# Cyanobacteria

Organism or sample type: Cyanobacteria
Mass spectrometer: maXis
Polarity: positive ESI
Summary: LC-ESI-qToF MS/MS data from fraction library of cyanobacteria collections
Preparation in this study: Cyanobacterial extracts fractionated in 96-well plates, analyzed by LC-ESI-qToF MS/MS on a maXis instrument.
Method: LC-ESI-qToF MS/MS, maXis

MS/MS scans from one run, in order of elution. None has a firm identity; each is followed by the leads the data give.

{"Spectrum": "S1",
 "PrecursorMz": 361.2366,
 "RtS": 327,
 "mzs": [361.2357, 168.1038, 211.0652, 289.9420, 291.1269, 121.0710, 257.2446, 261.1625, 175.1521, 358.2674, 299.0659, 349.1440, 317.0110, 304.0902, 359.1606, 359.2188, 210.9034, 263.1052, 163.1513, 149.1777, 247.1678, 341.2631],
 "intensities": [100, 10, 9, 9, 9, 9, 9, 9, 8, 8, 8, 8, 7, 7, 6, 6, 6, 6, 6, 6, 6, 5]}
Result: Best ion formula, uncertain: C22H33O4+. A better scan would help confirm this.

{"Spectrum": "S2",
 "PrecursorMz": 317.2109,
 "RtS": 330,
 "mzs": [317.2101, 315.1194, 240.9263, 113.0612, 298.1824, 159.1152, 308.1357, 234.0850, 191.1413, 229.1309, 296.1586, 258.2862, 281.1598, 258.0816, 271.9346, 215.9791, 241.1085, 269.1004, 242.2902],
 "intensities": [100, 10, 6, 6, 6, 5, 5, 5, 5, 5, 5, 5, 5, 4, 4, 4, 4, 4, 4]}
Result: Best ion formula, uncertain: C20H29O3+. A better scan would help confirm this.

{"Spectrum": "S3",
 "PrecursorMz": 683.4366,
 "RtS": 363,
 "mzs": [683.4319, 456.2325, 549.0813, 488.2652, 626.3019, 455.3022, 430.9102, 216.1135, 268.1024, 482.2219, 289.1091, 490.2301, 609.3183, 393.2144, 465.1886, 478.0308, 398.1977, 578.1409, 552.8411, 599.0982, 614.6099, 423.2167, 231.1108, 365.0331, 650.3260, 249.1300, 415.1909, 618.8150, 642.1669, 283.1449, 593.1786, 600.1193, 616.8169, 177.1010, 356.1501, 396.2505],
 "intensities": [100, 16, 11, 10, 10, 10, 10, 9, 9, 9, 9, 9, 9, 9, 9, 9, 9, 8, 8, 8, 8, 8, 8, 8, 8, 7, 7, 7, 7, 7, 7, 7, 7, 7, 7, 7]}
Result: Best ion formula, uncertain: C35H64NaO11+. Another ion of the same compound would help confirm this.

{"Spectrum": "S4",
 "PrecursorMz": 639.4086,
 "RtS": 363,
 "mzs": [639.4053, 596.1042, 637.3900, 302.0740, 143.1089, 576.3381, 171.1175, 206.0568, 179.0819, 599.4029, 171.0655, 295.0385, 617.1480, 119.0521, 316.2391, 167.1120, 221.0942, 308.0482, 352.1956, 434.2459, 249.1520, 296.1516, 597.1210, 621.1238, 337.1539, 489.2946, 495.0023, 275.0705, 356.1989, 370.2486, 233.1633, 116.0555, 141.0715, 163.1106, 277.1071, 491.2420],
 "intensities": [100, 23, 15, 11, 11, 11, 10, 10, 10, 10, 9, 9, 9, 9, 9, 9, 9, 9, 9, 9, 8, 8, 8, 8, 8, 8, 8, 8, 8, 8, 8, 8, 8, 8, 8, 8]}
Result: Best ion formula, uncertain: C33H60NaO10+. Another ion of the same compound would help confirm this.

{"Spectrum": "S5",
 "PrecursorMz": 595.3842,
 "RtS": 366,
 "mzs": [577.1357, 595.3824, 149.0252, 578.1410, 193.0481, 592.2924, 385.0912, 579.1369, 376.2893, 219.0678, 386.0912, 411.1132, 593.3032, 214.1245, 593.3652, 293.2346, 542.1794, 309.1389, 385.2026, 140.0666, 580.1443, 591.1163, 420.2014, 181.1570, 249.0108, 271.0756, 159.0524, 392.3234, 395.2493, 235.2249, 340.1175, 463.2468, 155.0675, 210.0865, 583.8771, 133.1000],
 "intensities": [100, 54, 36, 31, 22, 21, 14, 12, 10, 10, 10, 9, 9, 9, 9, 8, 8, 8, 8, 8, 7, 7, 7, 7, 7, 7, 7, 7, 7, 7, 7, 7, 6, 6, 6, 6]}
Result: Best ion formula, uncertain: C31H56NaO9+. Another ion of the same compound would help confirm this. Some main peaks are unassigned, so the spectrum may be mixed.

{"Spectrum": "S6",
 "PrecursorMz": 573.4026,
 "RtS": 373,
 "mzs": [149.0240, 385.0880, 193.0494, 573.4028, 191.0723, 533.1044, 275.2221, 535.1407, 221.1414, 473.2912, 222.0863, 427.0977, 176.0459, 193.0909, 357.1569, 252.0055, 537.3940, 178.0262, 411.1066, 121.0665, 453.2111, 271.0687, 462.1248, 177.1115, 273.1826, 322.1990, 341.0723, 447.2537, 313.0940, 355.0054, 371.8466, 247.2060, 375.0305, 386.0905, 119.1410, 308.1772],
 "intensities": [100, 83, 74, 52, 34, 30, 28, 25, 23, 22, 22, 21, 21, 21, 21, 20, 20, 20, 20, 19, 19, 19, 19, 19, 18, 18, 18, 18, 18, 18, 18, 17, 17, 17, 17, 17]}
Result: Best ion formula, uncertain: C31H57O9+. Another ion of the same compound would help confirm this. Some main peaks are unassigned, so the spectrum may be mixed.

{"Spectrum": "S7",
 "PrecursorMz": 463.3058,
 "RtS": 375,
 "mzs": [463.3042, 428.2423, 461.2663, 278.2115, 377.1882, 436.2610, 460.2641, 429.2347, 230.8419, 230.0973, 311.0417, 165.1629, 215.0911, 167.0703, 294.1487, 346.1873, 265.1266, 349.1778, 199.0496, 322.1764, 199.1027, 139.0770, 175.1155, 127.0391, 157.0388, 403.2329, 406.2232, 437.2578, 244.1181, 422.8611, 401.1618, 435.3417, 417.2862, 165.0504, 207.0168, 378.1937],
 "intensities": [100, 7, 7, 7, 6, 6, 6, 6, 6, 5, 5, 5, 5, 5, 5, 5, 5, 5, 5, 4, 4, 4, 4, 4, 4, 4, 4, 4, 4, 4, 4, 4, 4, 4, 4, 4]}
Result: Best ion formula, uncertain: C25H44NaO6+. Another ion of the same compound would help confirm this.

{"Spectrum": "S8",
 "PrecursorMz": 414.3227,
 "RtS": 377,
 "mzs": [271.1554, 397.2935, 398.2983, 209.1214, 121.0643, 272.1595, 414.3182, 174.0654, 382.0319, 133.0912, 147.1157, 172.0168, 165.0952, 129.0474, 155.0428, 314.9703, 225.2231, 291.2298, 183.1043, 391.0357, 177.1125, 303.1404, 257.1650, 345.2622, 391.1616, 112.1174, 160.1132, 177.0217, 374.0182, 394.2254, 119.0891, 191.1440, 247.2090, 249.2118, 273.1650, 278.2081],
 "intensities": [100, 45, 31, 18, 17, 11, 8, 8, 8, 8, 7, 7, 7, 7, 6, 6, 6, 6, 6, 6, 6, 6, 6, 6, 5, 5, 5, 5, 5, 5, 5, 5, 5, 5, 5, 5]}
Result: Neutral losses: NH3 to 397.2935. Ion C23H44NO5+, likely [M+NH4]+ of C23H40O5; structure open. A better scan would help confirm this.
Ranked candidates for C23H40O5 [M+NH4]+: 0.30 CCCCCCC(C)(C)c1ccc(OCCOCCOCCOCCO)cc1; 0.70 none of these

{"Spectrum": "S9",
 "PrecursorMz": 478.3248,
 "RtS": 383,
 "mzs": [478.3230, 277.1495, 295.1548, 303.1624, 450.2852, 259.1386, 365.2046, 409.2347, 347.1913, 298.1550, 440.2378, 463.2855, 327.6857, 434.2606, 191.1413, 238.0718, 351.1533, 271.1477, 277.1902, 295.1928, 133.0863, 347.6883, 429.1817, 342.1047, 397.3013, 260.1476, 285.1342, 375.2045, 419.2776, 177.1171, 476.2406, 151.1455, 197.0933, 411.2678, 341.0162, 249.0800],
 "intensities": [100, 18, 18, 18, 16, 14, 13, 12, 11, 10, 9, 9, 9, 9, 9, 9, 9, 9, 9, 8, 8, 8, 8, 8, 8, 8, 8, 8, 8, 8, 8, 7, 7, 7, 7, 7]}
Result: Best ion formula, uncertain: C33H40N3+. A better scan would help confirm this.

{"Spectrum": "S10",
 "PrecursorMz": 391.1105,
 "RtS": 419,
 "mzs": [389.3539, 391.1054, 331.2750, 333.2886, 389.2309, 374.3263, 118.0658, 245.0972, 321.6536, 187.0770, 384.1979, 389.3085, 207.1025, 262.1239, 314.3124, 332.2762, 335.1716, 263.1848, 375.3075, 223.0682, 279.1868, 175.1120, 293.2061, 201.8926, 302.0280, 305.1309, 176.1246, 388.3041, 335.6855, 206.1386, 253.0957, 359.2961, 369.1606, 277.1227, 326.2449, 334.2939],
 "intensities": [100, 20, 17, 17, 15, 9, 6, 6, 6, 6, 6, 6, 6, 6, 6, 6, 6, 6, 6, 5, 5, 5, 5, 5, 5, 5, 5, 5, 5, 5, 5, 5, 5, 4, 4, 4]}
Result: Best ion formula, uncertain: C21H21NaO4P+. Another ion of the same compound would help confirm this. Some main peaks are unassigned, so the spectrum may be mixed.

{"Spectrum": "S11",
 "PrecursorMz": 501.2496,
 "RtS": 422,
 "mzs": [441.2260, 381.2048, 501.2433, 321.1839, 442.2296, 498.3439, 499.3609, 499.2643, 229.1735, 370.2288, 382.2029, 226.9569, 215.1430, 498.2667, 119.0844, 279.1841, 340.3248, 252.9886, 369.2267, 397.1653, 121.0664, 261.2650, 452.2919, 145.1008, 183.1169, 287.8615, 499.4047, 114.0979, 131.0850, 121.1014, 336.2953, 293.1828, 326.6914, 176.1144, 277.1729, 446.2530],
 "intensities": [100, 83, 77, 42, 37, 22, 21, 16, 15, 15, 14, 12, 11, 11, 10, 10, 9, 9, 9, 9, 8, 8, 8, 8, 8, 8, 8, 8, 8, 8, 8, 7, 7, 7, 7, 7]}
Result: Neutral losses: C2H4O2 to 441.2260, C6H12O6 to 321.1839. Best ion formula, uncertain: C26H38NaO8+. A better scan would help confirm this.

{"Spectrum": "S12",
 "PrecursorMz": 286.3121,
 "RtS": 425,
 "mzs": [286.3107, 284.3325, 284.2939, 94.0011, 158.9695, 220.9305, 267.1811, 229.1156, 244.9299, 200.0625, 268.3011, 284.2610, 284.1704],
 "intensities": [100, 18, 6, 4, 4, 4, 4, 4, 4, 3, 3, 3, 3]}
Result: Neutral losses: H2O to 268.3011. Composition C18H40NO+; not identified further. A better scan would help confirm this.

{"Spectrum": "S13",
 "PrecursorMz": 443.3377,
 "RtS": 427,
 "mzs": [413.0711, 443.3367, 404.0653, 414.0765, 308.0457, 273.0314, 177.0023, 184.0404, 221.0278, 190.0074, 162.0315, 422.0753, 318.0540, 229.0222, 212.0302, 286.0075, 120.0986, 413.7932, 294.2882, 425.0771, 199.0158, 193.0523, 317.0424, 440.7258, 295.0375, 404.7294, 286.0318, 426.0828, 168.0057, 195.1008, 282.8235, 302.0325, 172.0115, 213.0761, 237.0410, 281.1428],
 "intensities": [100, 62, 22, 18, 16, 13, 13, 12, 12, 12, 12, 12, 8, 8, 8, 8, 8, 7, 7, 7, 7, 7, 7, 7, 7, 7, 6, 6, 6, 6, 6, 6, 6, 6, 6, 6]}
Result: Best ion formula, uncertain: C23H48NaO6+. Another ion of the same compound would help confirm this. Some main peaks are unassigned, so the spectrum may be mixed.

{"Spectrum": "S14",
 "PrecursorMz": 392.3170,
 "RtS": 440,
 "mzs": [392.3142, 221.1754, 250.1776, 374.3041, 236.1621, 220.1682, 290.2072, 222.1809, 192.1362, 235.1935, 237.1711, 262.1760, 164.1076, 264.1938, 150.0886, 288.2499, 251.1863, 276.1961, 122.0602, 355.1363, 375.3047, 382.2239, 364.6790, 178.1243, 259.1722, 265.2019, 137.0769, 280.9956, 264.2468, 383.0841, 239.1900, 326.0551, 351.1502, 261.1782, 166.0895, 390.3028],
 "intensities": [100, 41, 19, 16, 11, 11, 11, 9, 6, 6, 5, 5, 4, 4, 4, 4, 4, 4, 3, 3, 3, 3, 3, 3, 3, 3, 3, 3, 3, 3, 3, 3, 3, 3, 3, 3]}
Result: Neutral losses: H2O to 374.3041. Best ion formula, uncertain: C24H42NO3+. A better scan would help confirm this.

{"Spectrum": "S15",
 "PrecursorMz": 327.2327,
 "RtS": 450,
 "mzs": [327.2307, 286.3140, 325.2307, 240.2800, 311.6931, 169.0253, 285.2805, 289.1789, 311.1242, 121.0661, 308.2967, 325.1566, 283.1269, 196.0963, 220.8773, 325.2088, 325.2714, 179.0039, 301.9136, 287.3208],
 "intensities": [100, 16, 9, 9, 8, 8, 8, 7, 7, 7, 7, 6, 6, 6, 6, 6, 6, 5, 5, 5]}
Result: Best ion formula, uncertain: C22H31O2+. A better scan would help confirm this.

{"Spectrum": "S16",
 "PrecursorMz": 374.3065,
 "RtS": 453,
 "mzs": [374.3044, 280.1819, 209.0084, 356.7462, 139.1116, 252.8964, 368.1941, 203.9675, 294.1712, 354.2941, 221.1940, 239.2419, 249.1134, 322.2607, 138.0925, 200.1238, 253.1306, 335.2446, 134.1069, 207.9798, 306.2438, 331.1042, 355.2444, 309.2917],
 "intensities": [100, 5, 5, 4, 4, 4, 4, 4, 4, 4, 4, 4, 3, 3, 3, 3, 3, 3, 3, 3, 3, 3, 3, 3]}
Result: Neutral losses: C5H8 to 306.2438. Best ion formula, uncertain: C24H40NO2+. A better scan would help confirm this.
